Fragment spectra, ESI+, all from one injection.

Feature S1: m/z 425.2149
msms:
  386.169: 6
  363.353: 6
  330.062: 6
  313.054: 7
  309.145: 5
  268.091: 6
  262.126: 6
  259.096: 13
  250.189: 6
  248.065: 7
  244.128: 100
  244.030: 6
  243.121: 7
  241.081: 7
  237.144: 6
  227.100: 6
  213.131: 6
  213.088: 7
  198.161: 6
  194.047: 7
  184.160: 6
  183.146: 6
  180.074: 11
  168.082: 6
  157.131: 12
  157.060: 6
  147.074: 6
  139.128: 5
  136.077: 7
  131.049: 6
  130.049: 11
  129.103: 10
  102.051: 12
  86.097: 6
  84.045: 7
Low-mass fragments fit 147.074 C5H11N2O3+, 86.097 C5H12N+, 84.045 C4H6NO+. Eluted at 83 s.

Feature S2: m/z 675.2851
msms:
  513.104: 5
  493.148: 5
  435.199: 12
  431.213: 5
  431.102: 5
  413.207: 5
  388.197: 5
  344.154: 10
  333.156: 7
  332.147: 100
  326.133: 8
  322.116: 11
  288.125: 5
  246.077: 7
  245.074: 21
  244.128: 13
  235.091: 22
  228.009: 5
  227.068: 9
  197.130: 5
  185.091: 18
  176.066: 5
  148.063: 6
Likely formula C27H42N6O14 ([M+H]+, ion C27H43N6O14+). A better scan would help confirm this. Eluted at 116 s.
Assigned peaks: 244.128 = C10H18N3O4+ | 228.009 = C3H6N3O9+ | 185.091 = C8H13N2O3+ | 176.066 = C5H10N3O4+

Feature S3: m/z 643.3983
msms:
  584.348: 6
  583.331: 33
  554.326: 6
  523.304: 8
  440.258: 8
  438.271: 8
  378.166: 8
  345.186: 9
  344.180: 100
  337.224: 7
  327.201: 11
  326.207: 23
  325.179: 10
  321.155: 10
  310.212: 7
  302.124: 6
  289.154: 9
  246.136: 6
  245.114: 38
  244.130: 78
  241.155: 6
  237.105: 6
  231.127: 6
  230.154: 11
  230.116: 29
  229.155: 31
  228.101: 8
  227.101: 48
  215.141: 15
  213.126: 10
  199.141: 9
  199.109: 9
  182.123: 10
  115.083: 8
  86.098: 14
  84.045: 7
Low-mass fragments fit 86.098 C5H12N+, 84.045 C4H6NO+. Eluted at 238 s.

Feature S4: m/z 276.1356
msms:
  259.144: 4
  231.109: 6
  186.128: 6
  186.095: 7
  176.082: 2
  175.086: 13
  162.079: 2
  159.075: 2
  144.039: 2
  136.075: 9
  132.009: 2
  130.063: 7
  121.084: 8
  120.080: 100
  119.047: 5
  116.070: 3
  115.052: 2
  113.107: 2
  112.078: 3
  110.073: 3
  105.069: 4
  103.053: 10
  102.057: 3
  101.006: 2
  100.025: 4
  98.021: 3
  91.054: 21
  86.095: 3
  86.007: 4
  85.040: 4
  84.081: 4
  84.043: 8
Ion formula probably C14H18N3O3+. A better scan would help confirm this. Eluted at 82 s.
Assigned peaks: 231.109 = C13H15N2O2+ | 186.128 = C13H16N+ | 175.086 = C10H11N2O+ | 136.075 = C8H10NO+ | 120.080 = C8H10N+ | 105.069 = C8H9+ | 103.053 = C8H7+ | 91.054 = C7H7+ | 85.040 = C3H5N2O+ | 84.081 = C5H10N+ | 84.043 = C4H6NO+
Ranked candidates for C14H17N3O3 [M+H]+: Cyclo(S-Phe-S-Gln), NC(=O)CCC1NC(=O)C(Cc2ccccc2)NC1=O: 0.40 | something else: 0.60

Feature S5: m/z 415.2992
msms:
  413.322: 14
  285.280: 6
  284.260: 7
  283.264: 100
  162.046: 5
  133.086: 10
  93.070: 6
Candidate ion formulas, none certain: C23H44O4P+ (score 0.59, explains 86%). The first would be C23H43O4P as [M+H]+. Eluted at 504 s.

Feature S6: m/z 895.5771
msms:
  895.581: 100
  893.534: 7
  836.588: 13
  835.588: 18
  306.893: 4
Ion formula probably C44H88KO15+. This ion alone may not settle the call. Eluted at 548 s.

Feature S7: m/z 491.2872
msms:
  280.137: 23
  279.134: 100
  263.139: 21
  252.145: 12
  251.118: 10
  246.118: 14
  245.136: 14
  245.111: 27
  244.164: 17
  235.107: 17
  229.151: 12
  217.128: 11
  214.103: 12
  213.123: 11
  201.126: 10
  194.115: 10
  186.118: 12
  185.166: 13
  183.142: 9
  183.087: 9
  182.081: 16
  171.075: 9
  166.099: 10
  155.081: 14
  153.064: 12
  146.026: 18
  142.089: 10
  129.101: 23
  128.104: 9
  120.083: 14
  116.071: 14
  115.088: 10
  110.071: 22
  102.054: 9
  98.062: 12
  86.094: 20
[M+H]+ of C25H38N4O6; a weak lead is tyrosyl-l-valyl-l-prolyl-l-leucine, CC(C)CC(NC(=O)C1CCCN1C(=O)C(NC(=O)C(N)Cc1ccc(O)cc1)C(C)C)C(=O)O or something close to it. A better scan would help confirm this. Eluted at 185 s.
Assigned peaks: 279.134 = C14H19N2O4+ | 263.139 = C14H19N2O3+ | 252.145 = C10H22NO6+ | 251.118 = C16H15N2O+ | 245.136 = C12H21O5+ | 245.111 = C10H17N2O5+ | 244.164 = C11H22N3O3+ | 235.107 = C12H15N2O3+ | 217.128 = C8H17N4O3+ | 214.103 = C5H16N3O6+ | 213.123 = C10H17N2O3+ | 185.166 = C10H21N2O+ | 182.081 = C9H12NO3+ | 171.075 = C7H11N2O3+ | 155.081 = C7H11N2O2+ | 153.064 = C7H9N2O2+ | 129.101 = C6H13N2O+ | 116.071 = C5H10NO2+ | 110.071 = C5H8N3+ | 102.054 = C4H8NO2+ | 86.094 = C5H12N+
Ranked candidates for C25H38N4O6 [M+H]+: tyrosyl-l-valyl-l-prolyl-l-leucine, CC(C)CC(NC(=O)C1CCCN1C(=O)C(NC(=O)C(N)Cc1ccc(O)cc1)C(C)C)C(=O)O: 0.37 | CCC(C)C(NC(=O)C1CCCN1C(=O)C(NC(=O)C(N)Cc1ccc(O)cc1)C(C)C)C(=O)O (in silico): 0.07 | something else: 0.56

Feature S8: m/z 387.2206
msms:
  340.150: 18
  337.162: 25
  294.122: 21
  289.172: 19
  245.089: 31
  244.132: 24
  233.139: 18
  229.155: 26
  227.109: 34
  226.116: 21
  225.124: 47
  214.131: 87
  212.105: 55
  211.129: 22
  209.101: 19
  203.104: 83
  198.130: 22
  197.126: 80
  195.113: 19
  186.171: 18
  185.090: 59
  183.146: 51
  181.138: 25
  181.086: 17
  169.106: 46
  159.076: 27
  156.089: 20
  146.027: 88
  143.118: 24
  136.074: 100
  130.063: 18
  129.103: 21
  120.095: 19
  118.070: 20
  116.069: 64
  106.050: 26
Low-mass fragments fit 116.069 C5H10NO2+. Eluted at 195 s.

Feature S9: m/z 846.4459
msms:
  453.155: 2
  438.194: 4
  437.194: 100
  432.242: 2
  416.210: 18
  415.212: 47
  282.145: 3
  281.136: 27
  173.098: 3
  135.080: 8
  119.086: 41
Ion formula probably C48H64NO12+. This ion alone may not settle the call. Eluted at 355 s.
Assigned peaks: 437.194 = C26H29O6+ | 281.136 = C15H21O5+ | 135.080 = C9H11O+ | 119.086 = C9H11+

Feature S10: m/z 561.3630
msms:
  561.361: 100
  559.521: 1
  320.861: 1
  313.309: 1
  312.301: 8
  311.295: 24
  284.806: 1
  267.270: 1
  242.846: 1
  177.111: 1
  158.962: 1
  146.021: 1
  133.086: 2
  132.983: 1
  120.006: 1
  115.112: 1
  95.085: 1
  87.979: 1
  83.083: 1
Candidate ion formulas, none certain: C29H53O10+ (score 0.23, explains 71%); C26H55N2NaO7P+ (score 0.19, explains 80%). Eluted at 537 s.

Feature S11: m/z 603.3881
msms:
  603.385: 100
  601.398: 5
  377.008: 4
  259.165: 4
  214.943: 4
Ion formula C30H60KO9+; adduct and structure open. This ion alone may not settle the call. Eluted at 518 s.

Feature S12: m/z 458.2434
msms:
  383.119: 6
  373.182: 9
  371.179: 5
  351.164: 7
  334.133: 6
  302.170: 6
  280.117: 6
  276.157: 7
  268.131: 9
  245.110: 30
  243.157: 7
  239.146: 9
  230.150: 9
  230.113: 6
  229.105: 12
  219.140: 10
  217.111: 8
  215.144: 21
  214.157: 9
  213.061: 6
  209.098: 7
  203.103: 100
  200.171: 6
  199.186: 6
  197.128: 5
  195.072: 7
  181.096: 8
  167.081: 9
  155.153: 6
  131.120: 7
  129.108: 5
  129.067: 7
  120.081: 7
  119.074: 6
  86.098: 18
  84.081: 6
Low-mass fragments fit 155.153 C9H19N2+, 86.098 C5H12N+, 84.081 C5H10N+. Commonly read as 86.098 (leucine or isoleucine immonium), though other structures fit. Eluted at 136 s.

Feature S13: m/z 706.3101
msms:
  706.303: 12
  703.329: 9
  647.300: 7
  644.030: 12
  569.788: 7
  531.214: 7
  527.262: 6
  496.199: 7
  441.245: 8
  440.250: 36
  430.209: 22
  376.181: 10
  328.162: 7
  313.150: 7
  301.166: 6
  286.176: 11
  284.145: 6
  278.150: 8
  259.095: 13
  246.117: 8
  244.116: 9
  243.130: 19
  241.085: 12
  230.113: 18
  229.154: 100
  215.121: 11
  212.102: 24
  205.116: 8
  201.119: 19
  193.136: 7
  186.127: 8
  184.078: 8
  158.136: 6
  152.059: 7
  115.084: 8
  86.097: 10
Low-mass fragments fit 86.097 C5H12N+. Eluted at 231 s.

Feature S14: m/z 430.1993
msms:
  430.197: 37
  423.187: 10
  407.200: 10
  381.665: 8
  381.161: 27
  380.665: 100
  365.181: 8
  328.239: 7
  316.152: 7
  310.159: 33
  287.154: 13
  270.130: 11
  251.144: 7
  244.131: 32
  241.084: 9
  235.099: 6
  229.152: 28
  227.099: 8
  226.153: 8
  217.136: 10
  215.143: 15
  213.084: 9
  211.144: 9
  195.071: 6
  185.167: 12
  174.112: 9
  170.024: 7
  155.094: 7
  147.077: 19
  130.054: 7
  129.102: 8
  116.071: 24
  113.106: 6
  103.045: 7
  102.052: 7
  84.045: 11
Low-mass fragments fit 116.071 C5H10NO2+, 113.106 C6H13N2+, 84.045 C4H6NO+. Eluted at 220 s.

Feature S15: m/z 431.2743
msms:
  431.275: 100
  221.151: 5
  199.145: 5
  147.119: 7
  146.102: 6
Ion formula probably C24H40NaO5+. This ion alone may not settle the call. Eluted at 313 s.

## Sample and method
Mass spectrometer: maXis
Time: 0 h
Setting: bioreactor
Treatment: Cholic acid
Dataset: Bile Acid Bioreactor Samples
